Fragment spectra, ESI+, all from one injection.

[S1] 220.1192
56.050   7 "C3H6N+", 72.081   11 "C4H10N+", 74.060   50 "C3H8NO+", 75.064   4, 81.034   4 "C5H5O+", 86.096   24, 87.100   3, 97.028   2, 104.053   6, 118.086   10, 125.024   25, 125.060   2, 136.062   4 "C5H6N5+ loss of C5H8O", 148.062   11 "C6H6N5+ loss of C4H8O", 160.062   5 "C7H6N5+ loss of C3H8O", 173.129   7, 175.087   5, 202.109   6 "C10H12N5+ loss of H2O", 220.119   100 "C10H14N5O+ (precursor)"
Best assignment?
[M+H]+ of C10H13N5O; best candidate, uncertain: Zeatin, CC(=CCNc1nc[nH]c2ncnc1-2)CO. Retention 21 s.
Ranked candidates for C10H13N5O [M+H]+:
  62% Zeatin, CC(=CCNc1nc[nH]c2ncnc1-2)CO
  4% 1-(7H-purin-6-yl)piperidin-4-ol, OC1CCN(c2ncnc3nc[nH]c23)CC1
  34% something else

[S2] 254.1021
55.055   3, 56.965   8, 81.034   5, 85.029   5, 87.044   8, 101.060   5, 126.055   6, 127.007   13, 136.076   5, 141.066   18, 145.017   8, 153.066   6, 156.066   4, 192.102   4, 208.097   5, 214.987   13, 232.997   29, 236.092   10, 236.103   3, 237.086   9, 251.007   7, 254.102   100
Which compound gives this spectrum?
Composition C12H16NO5+; not identified further. A better scan would help confirm this. Retention 21 s.

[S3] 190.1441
55.055   8 "C4H7+", 72.081   23 "C4H10N+", 82.065   5 "C5H8N+", 84.044   32 "C4H6NO+", 90.091   8 "C4H12NO+", 100.076   7 "C5H10NO+ loss of C4H10O2", 101.060   22 "C5H9O2+ loss of C4H11NO", 102.055   18 "C4H8NO2+ loss of C5H12O", 116.071   5 "C5H10NO2+ loss of C4H10O", 118.086   13 "C5H12NO2+ loss of C4H8O", 130.050   100, 131.053   6, 144.066   12, 148.061   16, 154.123   16 "C9H16NO+ loss of 2 H2O", 172.133   17 "C9H18NO2+ loss of H2O", 190.144   73 "C9H20NO3+ (precursor)"
Which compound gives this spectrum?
Likely formula C9H19NO3 ([M+H]+, ion C9H20NO3+). Retention 21 s.

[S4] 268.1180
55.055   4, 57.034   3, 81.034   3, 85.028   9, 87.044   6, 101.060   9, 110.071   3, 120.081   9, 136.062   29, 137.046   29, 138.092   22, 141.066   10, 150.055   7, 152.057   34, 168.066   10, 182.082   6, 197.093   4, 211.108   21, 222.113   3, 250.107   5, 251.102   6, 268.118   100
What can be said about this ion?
Ion formula probably C13H18NO5+. A better scan would help confirm this. Retention 23 s.

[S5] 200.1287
70.065   13 "C4H8N+", 84.045   14 "C4H6NO+", 85.065   7 "C5H9O+", 86.060   8 "C4H8NO+", 114.055   10 "C5H8NO2+ loss of C5H10O", 127.050   15, 128.071   8 "C6H10NO2+ loss of C4H8O", 138.055   7 "C7H8NO2+ loss of C3H10O", 140.071   6 "C7H10NO2+ loss of C3H8O", 142.050   17 "C6H8NO3+ loss of C4H10", 154.086   12 "C8H12NO2+ loss of C2H6O", 154.123   92 "C9H16NO+ loss of CH2O2", 155.034   8, 155.126   9, 156.065   17 "C7H10NO3+ loss of C3H8", 171.088   12, 181.097   6, 182.082   12, 182.118   7 "C10H16NO2+ loss of H2O", 184.061   18, 184.097   6 "C9H14NO3+ loss of CH4", 200.129   100 "C10H18NO3+ (precursor)"
What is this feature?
Likely formula C10H17NO3 ([M+H]+, ion C10H18NO3+). Retention 23 s.

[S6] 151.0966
89.060   100 "C4H9O2+ loss of C2H6O2", 90.063   5, 100.024   7, 110.009   4, 128.020   14, 151.095   12
Best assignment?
[M+H]+ of C6H14O4, probably Triethylene glycol, OCCOCCOCCO. Retention 24 s.
Ranked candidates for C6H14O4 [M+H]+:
  78% Triethylene glycol, OCCOCCOCCO
  22% something else

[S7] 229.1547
70.065   11 "C4H8N+", 72.081   4 "C4H10N+", 81.034   10 "C5H5O+", 84.044   4 "C4H6NO+", 86.060   7 "C4H8NO+", 87.044   4 "C4H7O2+", 98.060   7 "C5H8NO+", 111.044   6 "C6H7O2+", 124.076   3 "C7H10NO+", 140.071   4 "C7H10NO2+ loss of C4H11NO", 142.086   12 "C7H12NO2+ loss of C4H9NO", 167.070   3, 182.082   6, 183.113   4 "C9H15N2O2+ loss of C2H6O", 184.097   3 "C9H14NO3+ loss of C2H7N", 184.134   5 "C10H18NO2+ loss of CH3NO", 193.098   4, 194.082   6, 211.108   8, 212.092   11, 213.123   3 "C10H17N2O3+ loss of CH4", 229.155   100 "C11H21N2O3+ (precursor)"
Best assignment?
Ion formula probably C11H21N2O3+. Retention 24 s.

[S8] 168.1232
84.960   6, 89.060   100 "C4H9O2+ loss of C2H9NO2", 90.063   5, 107.070   5 "C4H11O3+ loss of C2H7NO", 122.060   5, 123.055   5, 124.076   8, 125.071   13, 133.086   11 "C6H13O3+ loss of H2O + NH3", 140.071   9, 150.055   8, 150.092   6, 151.087   9, 151.097   47 "C6H15O4+ loss of NH3"
Identity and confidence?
[M+NH4]+ of C6H14O4, probably Triethylene glycol, OCCOCCOCCO. Retention 24 s.
Ranked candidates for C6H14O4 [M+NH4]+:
  71% Triethylene glycol, OCCOCCOCCO
  29% something else

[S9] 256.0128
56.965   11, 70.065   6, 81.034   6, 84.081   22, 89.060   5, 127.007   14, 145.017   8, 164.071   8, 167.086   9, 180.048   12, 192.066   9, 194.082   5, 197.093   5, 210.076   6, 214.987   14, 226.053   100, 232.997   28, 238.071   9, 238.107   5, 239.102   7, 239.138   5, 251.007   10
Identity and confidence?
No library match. Formula: undetermined. Low-mass fragments fit 89.060 C4H9O2+, 81.034 C5H5O+, 70.065 C4H8N+. Retention 25 s.

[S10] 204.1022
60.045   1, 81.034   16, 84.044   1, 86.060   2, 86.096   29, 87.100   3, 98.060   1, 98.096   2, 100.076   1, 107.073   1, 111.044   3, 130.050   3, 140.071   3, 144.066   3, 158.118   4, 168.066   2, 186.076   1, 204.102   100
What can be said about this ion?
Ion formula probably C12H14NO2+. Another ion of the same compound would help confirm this. Retention 25 s.

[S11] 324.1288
69.034   45 "C4H5O+", 81.034   9 "C5H5O+", 83.049   25 "C5H7O+", 85.028   8 "C4H5O2+", 91.039   6 "C3H7O3+", 97.028   6 "C5H5O2+", 99.044   91 "C5H7O2+", 100.047   6, 104.107   8, 117.055   12 "C5H9O3+", 127.039   20 "C6H7O3+", 145.050   100 "C6H9O4+", 146.053   7, 146.093   5, 184.074   8, 192.077   45, 193.071   6 "C7H13O6+", 193.081   5, 324.128   5 "C12H22NO9+ (precursor)"
Best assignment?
Ion formula probably C12H22NO9+. Retention 26 s.

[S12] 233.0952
59.061   19 "C2H7N2+", 73.029   12 "C3H5O2+", 86.096   8 "C5H12N+", 90.037   10 "C3H8NS+", 97.076   5 "C5H9N2+", 98.060   9 "C5H8NO+", 115.087   47 "C5H11N2O+", 119.016   100 "C4H7O2S+", 177.069   10 "C6H13N2O2S+ loss of C3H4O", 193.930   7, 233.095   57 "C9H17N2O3S+ (precursor)"
Which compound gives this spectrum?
Ion formula probably C9H17N2O3S+. Retention 27 s.

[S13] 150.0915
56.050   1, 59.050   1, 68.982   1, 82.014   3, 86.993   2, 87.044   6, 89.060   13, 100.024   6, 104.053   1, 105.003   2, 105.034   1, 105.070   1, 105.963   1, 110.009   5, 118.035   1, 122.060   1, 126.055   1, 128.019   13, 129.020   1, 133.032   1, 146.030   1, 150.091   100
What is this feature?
Composition C9H12NO+; not identified further. May be an in-source fragment. Retention 27 s.

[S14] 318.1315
71.049   39 "C4H7O+", 72.081   36 "C4H10N+", 81.034   7 "C5H5O+", 83.049   7 "C5H7O+", 85.028   25 "C4H5O2+", 85.065   9 "C5H9O+", 86.096   29 "C5H12N+", 95.049   7 "C6H7O+", 97.028   7 "C5H5O2+", 97.065   16 "C6H9O+", 101.060   8 "C5H9O2+", 109.029   51 "C6H5O2+", 112.016   61, 125.060   30 "C7H9O2+", 127.039   7 "C6H7O3+", 141.055   100 "C7H9O3+", 145.050   8 "C6H9O4+", 157.086   11 "C8H13O3+", 157.133   19, 171.149   16, 175.097   8 "C8H15O4+", 318.133   20 "C15H21NNaO5+ (precursor)"
Best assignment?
Ion formula probably C15H21NNaO5+. Another ion of the same compound would help confirm this. Retention 27 s.

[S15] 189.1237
60.045   10 "C2H6NO+", 72.081   15 "C4H10N+", 83.049   15 "C5H7O+", 84.044   7 "C4H6NO+", 85.065   18 "C5H9O+", 86.060   8 "C4H8NO+", 86.096   100 "C5H12N+", 87.044   7 "C4H7O2+", 95.049   31 "C6H7O+ loss of C2H10N2O2", 100.076   7 "C5H10NO+ loss of C3H7NO2", 109.065   15 "C7H9O+ loss of CH8N2O2", 124.076   9 "C7H10NO+ loss of CH7NO2", 130.050   12 "C5H8NO3+ loss of C3H9N", 130.087   8 "C6H12NO2+ loss of C2H5NO", 142.086   9 "C7H12NO2+ loss of CH5NO", 142.123   8, 144.138   22, 148.097   10 "C6H14NO3+ loss of C2H3N", 153.091   16, 155.034   7, 170.081   7, 172.097   8 "C8H14NO3+ loss of NH3"
Best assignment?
Likely formula C8H16N2O3 ([M+H]+, ion C8H17N2O3+). Retention 27 s.

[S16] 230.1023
70.065   48 "C4H8N+", 84.081   54 "C5H10N+", 86.060   94 "C4H8NO+", 86.097   33 "C5H12N+", 87.044   34 "C4H7O2+", 98.060   45 "C5H8NO+", 99.044   31 "C5H7O2+", 100.076   41 "C5H10NO+", 117.055   41 "C5H9O3+", 126.092   65 "C7H12NO+", 130.050   34 "C5H8NO3+", 166.086   39 "C9H12NO2+ loss of CH2O2 + H2O", 167.070   56 "C9H11O3+ loss of CH5NO2", 184.097   57 "C9H14NO3+ loss of CH2O2", 184.134   100, 194.082   34 "C10H12NO3+ loss of 2 H2O", 195.066   43 "C10H11O4+ loss of H2O + NH3", 201.160   54, 212.092   85 "C10H14NO4+ loss of H2O", 213.076   34 "C10H13O5+ loss of NH3", 214.107   42, 230.102   80 "C10H16NO5+ (precursor)"
Which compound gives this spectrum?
Likely formula C10H15NO5 ([M+H]+, ion C10H16NO5+). Retention 27 s.

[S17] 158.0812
70.065   2 "C4H8N+ loss of C3H4O3", 71.049   1 "C4H7O+ loss of C3H5NO2", 84.081   2 "C5H10N+ loss of C2H2O3", 97.065   2 "C6H9O+ loss of CH3NO2", 106.992   2, 112.076   24 "C6H10NO+ loss of CH2O2", 112.112   1, 113.060   1 "C6H9O2+ loss of CH3NO", 113.079   2, 113.964   5, 114.055   1 "C5H8NO2+ loss of C2H4O", 125.003   1, 128.951   1, 131.974   1, 140.071   11 "C7H10NO2+ loss of H2O", 141.055   1 "C7H9O3+ loss of NH3", 141.074   1, 158.081   100 "C7H12NO3+ (precursor)"
What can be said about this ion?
Likely formula C7H11NO3 ([M+H]+, ion C7H12NO3+). Retention 28 s.

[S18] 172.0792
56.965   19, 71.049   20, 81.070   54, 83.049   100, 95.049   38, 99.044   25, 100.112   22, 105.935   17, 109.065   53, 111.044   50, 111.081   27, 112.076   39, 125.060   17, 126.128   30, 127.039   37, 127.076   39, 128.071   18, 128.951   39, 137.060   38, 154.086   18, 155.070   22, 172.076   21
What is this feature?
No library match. Formula candidates: C8H14NOS+ (45% of fragment height). Low-mass fragments fit 112.076 C6H10NO+, 111.081 C7H11O+, 109.065 C7H9O+, 100.112 C6H14N+, 95.049 C6H7O+, 83.049 C5H7O+, 81.070 C6H9+, 71.049 C4H7O+. Retention 28 s.

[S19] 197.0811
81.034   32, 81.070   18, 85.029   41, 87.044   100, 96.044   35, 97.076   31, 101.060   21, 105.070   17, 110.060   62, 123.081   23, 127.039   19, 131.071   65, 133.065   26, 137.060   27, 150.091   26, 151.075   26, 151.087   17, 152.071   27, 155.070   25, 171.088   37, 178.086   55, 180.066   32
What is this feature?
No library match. Formula: undetermined. Neutral losses: C2H2O to 155.070, CH2O2 to 151.075, C2H4O2 to 137.060, CH2O2 + H2O to 133.065. Low-mass fragments fit 155.070 C8H11O3+, 152.071 C8H10NO2+, 151.087 C8H11N2O+, 137.060 C8H9O2+, 131.071 C6H11O3+, 127.039 C6H7O3+, 123.081 C8H11O+, 105.070 C8H9+, 101.060 C5H9O2+, 87.044 C4H7O2+, 85.029 C4H5O2+, 81.070 C6H9+, 81.034 C5H5O+. Retention 29 s.

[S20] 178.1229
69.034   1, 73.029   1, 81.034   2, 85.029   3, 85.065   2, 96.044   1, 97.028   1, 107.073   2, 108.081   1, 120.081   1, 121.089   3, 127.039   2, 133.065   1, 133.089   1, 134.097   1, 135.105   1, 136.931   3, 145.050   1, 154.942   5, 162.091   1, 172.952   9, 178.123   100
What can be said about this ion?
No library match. Formula: undetermined. Low-mass fragments fit 134.097 C9H12N+, 120.081 C8H10N+, 108.081 C7H10N+, 96.044 C5H6NO+, 85.065 C5H9O+, 81.034 C5H5O+, 69.034 C4H5O+. Commonly read as 120.081 (phenylalanine immonium), though other structures fit. Retention 29 s.

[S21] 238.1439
55.055   7 "C4H7+", 59.050   1 "C3H7O+", 83.049   3 "C5H7O+", 87.044   3 "C4H7O2+", 89.060   3, 101.060   12 "C5H9O2+", 120.081   8 "C8H10N+", 122.060   2 "C7H8NO+", 136.076   3 "C8H10NO+", 138.092   30 "C8H12NO+", 139.095   3, 146.060   2, 152.071   2 "C8H10NO2+ loss of C5H10O", 165.055   1 "C9H9O3+ loss of C4H11N", 182.082   2 "C9H12NO3+ loss of C4H8", 192.066   2, 192.102   3 "C11H14NO2+ loss of C2H6O", 193.098   3, 220.097   5, 222.076   2, 222.113   2 "C12H16NO3+ loss of CH4", 238.144   100 "C13H20NO3+ (precursor)"
Best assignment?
Likely formula C13H19NO3 ([M+H]+, ion C13H20NO3+). Retention 29 s.

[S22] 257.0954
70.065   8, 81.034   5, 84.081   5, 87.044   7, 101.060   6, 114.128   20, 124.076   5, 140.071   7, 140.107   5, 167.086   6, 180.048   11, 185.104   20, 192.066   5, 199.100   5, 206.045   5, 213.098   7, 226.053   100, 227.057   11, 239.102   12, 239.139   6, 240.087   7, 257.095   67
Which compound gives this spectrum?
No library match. Formula candidates: C11H17N2O3S+ (59% of fragment height). Neutral losses: CH5N to 226.053. Low-mass fragments fit 167.086 C13H11+, 140.107 C8H14NO+, 140.071 C7H10NO2+, 124.076 C7H10NO+, 114.128 C7H16N+, 101.060 C5H9O2+, 87.044 C4H7O2+, 84.081 C5H10N+, 81.034 C5H5O+, 70.065 C4H8N+. Retention 30 s.

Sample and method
Organism: Homo sapiens
Mass spectrometer: Q Exactive
Study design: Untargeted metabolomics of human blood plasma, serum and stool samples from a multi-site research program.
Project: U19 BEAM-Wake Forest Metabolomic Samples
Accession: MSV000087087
